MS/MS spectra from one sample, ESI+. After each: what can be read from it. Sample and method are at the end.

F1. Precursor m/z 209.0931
strong (>30%): 84.0447 [C4H6NO+] 94.0653 [C6H8N+ (*c1ccccc1N)] 181.0973 [C9H13N2O2+] 209.0932 [C10H13N2O3+ precursor]
medium (5-30%): 84.9599 87.0440 [C4H7O2+] 118.0650 [C8H8N+] 120.0446 [C7H6NO+ (*C(=O)c1ccccc1N)] 123.0443 [C7H7O2+] 123.0917 [C7H11N2+] 136.0757 [C8H10NO+ (*CC(=O)c1ccccc1N)] 143.9962 144.9814 146.0602 [C9H8NO+] 150.0552 [C8H8NO2+] 162.9916 163.0751 164.0712 [C9H10NO2+] 174.0553 [C10H8NO2+] 191.0686 191.1181 192.0656 [C10H10NO3+]
Result: Likely Kynurenine, Nc1ccccc1C(=O)CC(N)C(=O)O (C10H12N2O3, [M+H]+). It comes off at 0.6 min.
Ranked candidates for C10H12N2O3 [M+H]+: Kynurenine, Nc1ccccc1C(=O)CC(N)C(=O)O, p=82%; other, p=18%

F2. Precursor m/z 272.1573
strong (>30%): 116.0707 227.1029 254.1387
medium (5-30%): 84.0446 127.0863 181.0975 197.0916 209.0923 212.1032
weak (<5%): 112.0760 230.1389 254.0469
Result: By mass alone: 116.0707 C5H10NO2+. It comes off at 0.6 min.

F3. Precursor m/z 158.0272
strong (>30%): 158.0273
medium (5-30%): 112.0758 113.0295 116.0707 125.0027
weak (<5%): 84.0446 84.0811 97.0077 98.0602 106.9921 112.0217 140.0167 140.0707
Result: Best ion formula, uncertain: C6H8NO2S+. It comes off at 0.7 min.

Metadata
Sample origin: Bacillus subtilis
Instrument: Q Exactive
Study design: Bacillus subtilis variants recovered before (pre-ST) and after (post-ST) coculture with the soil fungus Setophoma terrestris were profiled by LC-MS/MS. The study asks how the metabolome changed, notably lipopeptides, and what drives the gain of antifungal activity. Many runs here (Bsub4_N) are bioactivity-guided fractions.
Dataset: Bacillus-Fungus interaction IV
